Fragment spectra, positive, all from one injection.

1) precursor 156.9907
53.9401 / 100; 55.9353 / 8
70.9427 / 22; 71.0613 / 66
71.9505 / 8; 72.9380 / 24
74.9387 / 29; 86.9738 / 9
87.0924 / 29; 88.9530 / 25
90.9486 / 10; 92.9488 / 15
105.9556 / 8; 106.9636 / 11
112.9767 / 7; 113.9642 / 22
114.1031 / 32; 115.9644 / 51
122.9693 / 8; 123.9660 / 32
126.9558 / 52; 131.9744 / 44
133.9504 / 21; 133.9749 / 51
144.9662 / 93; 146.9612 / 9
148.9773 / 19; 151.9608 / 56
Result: Reads as inorganic or metal-containing ion. RT 8.6 min.

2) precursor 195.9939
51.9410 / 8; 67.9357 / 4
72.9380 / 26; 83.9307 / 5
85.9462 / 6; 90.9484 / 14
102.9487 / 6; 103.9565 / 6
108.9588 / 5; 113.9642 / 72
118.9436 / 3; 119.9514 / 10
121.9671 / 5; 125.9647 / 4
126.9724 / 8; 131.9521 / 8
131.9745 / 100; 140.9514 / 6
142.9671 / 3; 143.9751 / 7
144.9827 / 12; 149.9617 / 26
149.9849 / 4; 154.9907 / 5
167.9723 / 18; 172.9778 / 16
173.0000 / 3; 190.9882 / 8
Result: Reads as inorganic or metal-containing ion. RT 8.6 min.

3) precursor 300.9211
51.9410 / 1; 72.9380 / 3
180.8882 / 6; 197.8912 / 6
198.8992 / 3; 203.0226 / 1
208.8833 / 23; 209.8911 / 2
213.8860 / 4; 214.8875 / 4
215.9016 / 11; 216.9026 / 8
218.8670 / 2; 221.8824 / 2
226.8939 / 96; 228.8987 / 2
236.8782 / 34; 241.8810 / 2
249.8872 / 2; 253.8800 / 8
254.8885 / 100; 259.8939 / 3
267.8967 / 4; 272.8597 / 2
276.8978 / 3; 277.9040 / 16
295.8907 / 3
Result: Reads as inorganic or metal-containing ion. RT 8.6 min.

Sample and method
Instrument: Orbitrap
Run type: pooled QC
Repository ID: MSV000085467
